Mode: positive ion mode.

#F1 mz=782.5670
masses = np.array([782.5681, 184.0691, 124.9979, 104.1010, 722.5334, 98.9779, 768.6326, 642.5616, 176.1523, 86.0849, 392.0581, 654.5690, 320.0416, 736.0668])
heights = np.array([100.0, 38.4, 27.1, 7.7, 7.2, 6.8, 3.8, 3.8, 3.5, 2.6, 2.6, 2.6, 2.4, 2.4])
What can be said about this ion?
Best ion formula, uncertain: C44H81NO8P+. RT 1314 s.

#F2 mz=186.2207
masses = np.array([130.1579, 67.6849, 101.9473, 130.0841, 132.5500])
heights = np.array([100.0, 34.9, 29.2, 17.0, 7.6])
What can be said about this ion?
The ion is C12H28N+. Class: Organonitrogen compounds. (p = 1.00). RT 1305 s.
Peak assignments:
  m/z 130.1579 C8H20N+ (C4H8 lost)

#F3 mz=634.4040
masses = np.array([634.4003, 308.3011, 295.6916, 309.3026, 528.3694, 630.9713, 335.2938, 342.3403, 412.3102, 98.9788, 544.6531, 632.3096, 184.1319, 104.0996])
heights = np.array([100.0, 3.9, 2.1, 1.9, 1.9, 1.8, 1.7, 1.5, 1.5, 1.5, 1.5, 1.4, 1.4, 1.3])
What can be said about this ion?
Best ion formula, uncertain: C32H61NO9P+. This scan alone may not settle the call. RT 1343 s.

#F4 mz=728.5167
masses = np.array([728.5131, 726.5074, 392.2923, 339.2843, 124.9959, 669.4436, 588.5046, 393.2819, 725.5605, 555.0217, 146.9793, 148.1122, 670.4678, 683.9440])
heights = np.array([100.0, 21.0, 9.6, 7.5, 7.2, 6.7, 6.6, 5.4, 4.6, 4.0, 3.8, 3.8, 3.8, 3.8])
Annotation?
Precursor loses C3H9N to 669.4436. Fragments with one fitting formula: 148.1122 C10H14N+. No confident formula. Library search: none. RT 1312 s.

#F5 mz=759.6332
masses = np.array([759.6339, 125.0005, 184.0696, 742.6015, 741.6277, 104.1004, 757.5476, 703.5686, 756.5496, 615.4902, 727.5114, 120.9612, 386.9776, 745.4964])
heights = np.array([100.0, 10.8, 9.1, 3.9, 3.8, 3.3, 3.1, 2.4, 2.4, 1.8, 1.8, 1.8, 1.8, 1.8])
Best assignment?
Ion C43H88N2O6P+, likely [M+H]+ of C43H87N2O6P; structure open. RT 1352 s.

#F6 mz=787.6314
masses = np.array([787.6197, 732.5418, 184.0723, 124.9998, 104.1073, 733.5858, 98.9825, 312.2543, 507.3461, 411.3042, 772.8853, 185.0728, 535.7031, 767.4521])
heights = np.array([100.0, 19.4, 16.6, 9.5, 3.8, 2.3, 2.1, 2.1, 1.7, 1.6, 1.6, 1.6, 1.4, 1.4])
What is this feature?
Best ion formula, uncertain: C44H88N2O7P+. (p = 0.65). RT 1358 s.
Peak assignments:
  m/z 733.5858 C40H82N2O7P+ (C4H6 lost)
  m/z 507.3461 C26H52O7P+
  m/z 312.2543 C18H34NO3+
  m/z 184.0723 C5H15NO4P+
  m/z 124.9998 C2H6O4P+
  m/z 104.1073 C5H14NO+
  m/z 98.9825 H4O4P+

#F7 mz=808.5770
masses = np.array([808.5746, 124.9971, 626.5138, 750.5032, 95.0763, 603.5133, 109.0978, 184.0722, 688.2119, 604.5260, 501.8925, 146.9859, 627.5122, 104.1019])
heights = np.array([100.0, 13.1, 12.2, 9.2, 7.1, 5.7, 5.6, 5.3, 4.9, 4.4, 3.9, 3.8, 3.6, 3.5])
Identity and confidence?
Best ion formula, uncertain: C46H83NO8P+. This scan alone may not settle the call. RT 1295 s.

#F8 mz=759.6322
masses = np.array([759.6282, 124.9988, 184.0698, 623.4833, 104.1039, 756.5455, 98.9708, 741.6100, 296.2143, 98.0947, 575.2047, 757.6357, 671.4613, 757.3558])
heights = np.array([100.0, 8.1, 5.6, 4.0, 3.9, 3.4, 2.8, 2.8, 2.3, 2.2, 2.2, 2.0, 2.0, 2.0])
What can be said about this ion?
Ion C43H88N2O6P+, likely [M+H]+ of C43H87N2O6P; structure open. RT 1288 s.

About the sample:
Organism or sample type: Homo sapiens
Mass spectrometer: micrOTOF-Q II
This injection: clinical group: COVID-19 (SARS-CoV-2), hospitalized; method: reverse phase C18, ESI positive, micrOTOF-Q II; extract: acetonitrile-methanol (1:1); material: blood
Project: Randomized clinical trial for the treatment of moderate to severe cases of the disease caused by the new coronavirus-2019 with chloroquine and placebo versus chloroquine and colchicine
